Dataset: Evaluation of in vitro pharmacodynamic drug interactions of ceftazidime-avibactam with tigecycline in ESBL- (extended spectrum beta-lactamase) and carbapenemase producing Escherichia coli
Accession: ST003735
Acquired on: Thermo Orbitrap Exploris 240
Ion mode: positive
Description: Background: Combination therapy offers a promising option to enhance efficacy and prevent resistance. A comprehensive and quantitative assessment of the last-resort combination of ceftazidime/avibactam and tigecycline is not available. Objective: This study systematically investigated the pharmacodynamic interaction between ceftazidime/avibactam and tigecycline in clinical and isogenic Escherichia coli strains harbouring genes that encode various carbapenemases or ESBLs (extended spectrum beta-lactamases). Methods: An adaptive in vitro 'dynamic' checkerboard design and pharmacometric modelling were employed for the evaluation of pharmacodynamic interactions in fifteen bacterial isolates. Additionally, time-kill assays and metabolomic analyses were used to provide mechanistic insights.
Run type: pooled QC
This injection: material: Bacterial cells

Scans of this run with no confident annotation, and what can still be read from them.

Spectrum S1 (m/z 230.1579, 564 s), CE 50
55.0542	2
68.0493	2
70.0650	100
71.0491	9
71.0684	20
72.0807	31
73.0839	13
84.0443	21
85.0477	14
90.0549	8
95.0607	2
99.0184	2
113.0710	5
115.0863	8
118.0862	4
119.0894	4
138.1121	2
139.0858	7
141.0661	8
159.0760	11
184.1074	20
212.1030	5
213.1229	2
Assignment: Ion C11H21N2O3+, likely [M+H]+ of C11H20N2O3; structure open. Class: Carboxylic acids and derivatives. The selected precursor is its M+1 isotope peak. The spectrum may be mixed.

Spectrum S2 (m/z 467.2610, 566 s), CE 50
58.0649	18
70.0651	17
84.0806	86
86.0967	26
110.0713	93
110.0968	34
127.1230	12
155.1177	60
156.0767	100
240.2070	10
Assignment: Tentative formulas, best first: C21H35N6O6+ 0.83. The first would be C21H34N6O6 as [M+H]+. Assuming C21H35N6O6+: fragment formulas: 240.2070 C13H26N3O+, 156.0767 C6H10N3O2+, 155.1177 C8H15N2O+, 127.1230 C7H15N2+, 110.0968 C7H12N+, 110.0713 C5H8N3+, 86.0967 C5H12N+, 84.0806 C5H10N+, 70.0651 C4H8N+, 58.0649 C3H8N+.

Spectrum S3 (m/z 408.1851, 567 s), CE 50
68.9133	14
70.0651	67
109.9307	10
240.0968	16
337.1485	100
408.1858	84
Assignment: Best ion formula, uncertain: C16H27N5NaO6+.
Peak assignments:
  408.1858 C16H27N5NaO6+ precursor
  337.1485 C13H22N4NaO5+ loss of C3H5NO
  70.0651 C4H8N+
Structure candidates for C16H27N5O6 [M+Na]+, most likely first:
  CC(NC(=O)C1CCCN1C(=O)C(C)NC(=O)C(N)CCC(N)=O)C(=O)O (in silico): 6%
  CC(N)C(=O)NC(CCC(N)=O)C(=O)N1CCCC1C(=O)NC(C)C(=O)O (in silico): 4%
  not listed: 90%

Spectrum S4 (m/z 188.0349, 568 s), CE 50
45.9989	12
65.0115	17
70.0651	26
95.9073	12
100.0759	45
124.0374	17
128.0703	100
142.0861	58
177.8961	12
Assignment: Ion formula C5H11NNaO3S+; adduct and structure open. This ion alone may not settle the call. Some main peaks are unassigned, so the spectrum may be mixed.

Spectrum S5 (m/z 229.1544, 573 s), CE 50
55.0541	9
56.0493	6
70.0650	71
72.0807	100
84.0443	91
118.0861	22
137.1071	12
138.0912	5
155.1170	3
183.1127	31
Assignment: Ion C11H21N2O3+, likely [M+H]+ of C11H20N2O3; structure open. Class: Carboxylic acids and derivatives. The spectrum may be mixed.
Peak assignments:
  183.1127 C9H15N2O2+ loss of C2H6O
  138.0912 C8H12NO+ loss of C3H9NO2
  137.1071 C8H13N2+ loss of C3H8O3
  118.0861 C5H12NO2+
  84.0443 C4H6NO+
  72.0807 C4H10N+
  70.0650 C4H8N+
  56.0493 C3H6N+
  55.0541 C4H7+

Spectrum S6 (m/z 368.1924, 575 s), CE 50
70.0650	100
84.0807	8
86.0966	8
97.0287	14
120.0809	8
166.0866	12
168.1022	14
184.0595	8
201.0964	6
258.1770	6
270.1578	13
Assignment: Ion C16H26N5O5+, likely [M+H]+ of C16H25N5O5; structure open.
Peak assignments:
  270.1578 C13H22N2O4+•
  184.0595 C8H10NO4+
  168.1022 C9H14NO2+
  166.0866 C9H12NO2+
  120.0809 C8H10N+
  97.0287 C5H5O2+
  86.0966 C5H12N+
  84.0807 C5H10N+
  70.0650 C4H8N+

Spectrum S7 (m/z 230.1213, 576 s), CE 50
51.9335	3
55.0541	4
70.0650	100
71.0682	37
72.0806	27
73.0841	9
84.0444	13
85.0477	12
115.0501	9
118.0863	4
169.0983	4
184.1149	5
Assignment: Ion C10H17N2O4+, likely [M+H]+ of C10H16N2O4; structure open. Class: Carboxylic acids and derivatives. The selected precursor is its M+1 isotope peak. The spectrum may be mixed.

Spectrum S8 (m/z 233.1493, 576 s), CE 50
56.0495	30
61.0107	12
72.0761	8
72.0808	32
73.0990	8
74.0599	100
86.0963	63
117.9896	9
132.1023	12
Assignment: Ion C10H21N2O4+, likely [M+H]+ of C10H20N2O4; structure open. Class: Carboxylic acids and derivatives.
Peak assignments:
  132.1023 C6H14NO2+
  86.0963 C5H12N+
  74.0599 C3H8NO+
  72.0808 C4H10N+
  56.0495 C3H6N+
Structure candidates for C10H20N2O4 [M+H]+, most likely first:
  Threonylleucine, CC(C)CC(NC(=O)C(N)C(C)O)C(=O)O: 30%
  Thr-Ile, CCC(C)C(NC(=O)C(N)C(C)O)C(=O)O: 10%
  not listed: 60%

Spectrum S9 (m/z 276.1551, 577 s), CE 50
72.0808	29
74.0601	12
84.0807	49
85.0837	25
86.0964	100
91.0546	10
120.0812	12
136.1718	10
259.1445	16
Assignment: Ion C11H22N3O5+, likely [M+H]+ of C11H21N3O5; structure open. A better scan would help confirm this.
Peak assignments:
  120.0812 C8H10N+
  91.0546 C7H7+
  86.0964 C5H12N+
  84.0807 C5H10N+
  74.0601 C3H8NO+
  72.0808 C4H10N+

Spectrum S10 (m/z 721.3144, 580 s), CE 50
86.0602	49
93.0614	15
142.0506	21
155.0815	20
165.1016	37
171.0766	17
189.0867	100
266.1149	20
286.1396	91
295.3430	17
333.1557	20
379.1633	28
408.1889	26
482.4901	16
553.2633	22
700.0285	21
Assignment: Fragments with one fitting formula: 171.0766 C7H11N2O3+, 165.1016 C9H13N2O+, 155.0815 C7H11N2O2+, 86.0602 C4H8NO+.

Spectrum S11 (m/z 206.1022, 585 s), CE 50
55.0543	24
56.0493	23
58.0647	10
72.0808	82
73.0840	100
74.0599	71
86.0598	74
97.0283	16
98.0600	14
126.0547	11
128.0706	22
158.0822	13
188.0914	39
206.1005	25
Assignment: Ion formula C8H16NO5+; adduct and structure open.
Peak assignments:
  206.1005 C8H16NO5+ precursor
  188.0914 C8H14NO4+ loss of H2O
  128.0706 C6H10NO2+ loss of C2H6O3
  126.0547 C6H8NO2+ loss of C2H8O3
  98.0600 C5H8NO+
  97.0283 C5H5O2+
  86.0598 C4H8NO+
  74.0599 C3H8NO+
  72.0808 C4H10N+
  58.0647 C3H8N+
  56.0493 C3H6N+
  55.0543 C4H7+

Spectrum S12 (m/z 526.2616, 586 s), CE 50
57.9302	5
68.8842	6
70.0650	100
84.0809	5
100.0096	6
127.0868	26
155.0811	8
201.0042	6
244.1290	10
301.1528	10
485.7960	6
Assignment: Best ion formula, uncertain: C22H36N7O8+. The call may need more than this one scan.
Peak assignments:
  301.1528 C15H19N5O2+•
  244.1290 C10H18N3O4+
  155.0811 C7H11N2O2+
  127.0868 C6H11N2O+
  84.0809 C5H10N+
  70.0650 C4H8N+
Structure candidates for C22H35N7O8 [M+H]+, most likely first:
  CCC(C)C(NC(=O)CNC(=O)C(N)CCC(=O)O)C(=O)NC(Cc1cnc[nH]1)C(=O)NC(C)C(=O)O (in silico): 10%
  CC(C)CC(NC(=O)CNC(=O)C(N)CCC(=O)O)C(=O)NC(Cc1cnc[nH]1)C(=O)NC(C)C(=O)O: 6%
  not listed: 84%

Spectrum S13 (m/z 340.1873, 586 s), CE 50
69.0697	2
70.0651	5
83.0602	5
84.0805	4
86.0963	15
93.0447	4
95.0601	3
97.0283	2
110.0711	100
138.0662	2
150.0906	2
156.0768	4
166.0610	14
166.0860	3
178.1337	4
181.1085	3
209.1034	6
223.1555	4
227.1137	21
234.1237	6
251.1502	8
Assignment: Fragments with one fitting formula: 110.0711 C5H8N3+, 86.0963 C5H12N+, 70.0651 C4H8N+. Commonly read as 110.0711 (histidine immonium), though other structures fit. The spectrum may be mixed.

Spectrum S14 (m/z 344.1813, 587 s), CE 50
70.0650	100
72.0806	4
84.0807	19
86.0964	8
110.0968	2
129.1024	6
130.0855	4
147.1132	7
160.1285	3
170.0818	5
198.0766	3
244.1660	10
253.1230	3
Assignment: Tentatively Pro-Val-Glu, CC(C)C(NC(=O)C1CCCN1)C(=O)NC(CCC(=O)O)C(=O)O or a related isomer (C15H25N3O6, [M+H]+).
Peak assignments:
  244.1660 C11H22N3O3+
  170.0818 C8H12NO3+
  147.1132 C6H15N2O2+
  129.1024 C6H13N2O+
  86.0964 C5H12N+
  84.0807 C5H10N+
  72.0806 C4H10N+
  70.0650 C4H8N+
Structure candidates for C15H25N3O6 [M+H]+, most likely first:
  Pro-Val-Glu, CC(C)C(NC(=O)C1CCCN1)C(=O)NC(CCC(=O)O)C(=O)O: 67%
  not listed: 33%

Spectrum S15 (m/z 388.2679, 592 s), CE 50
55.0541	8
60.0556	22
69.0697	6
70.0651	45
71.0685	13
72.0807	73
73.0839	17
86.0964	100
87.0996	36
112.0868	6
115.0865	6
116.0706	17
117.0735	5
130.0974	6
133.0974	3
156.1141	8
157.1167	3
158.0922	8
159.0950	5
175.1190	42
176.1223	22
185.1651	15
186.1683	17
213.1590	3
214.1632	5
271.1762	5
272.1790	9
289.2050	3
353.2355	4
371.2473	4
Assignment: Fragments with one fitting formula: 158.0922 C6H12N3O2+, 130.0974 C5H12N3O+, 116.0706 C5H10NO2+, 115.0865 C5H11N2O+, 112.0868 C5H10N3+, 86.0964 C5H12N+, 72.0807 C4H10N+, 70.0651 C4H8N+, 69.0697 C5H9+, 55.0541 C4H7+. Commonly read as 86.0964 (leucine or isoleucine immonium), 70.0651 (proline immonium), though other structures fit. The spectrum may be mixed.

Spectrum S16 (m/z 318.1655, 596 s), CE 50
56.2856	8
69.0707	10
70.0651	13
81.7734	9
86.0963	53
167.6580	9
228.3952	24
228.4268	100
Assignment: Best ion formula, uncertain: C13H24N3O6+. Some main peaks are unassigned, so the spectrum may be mixed.
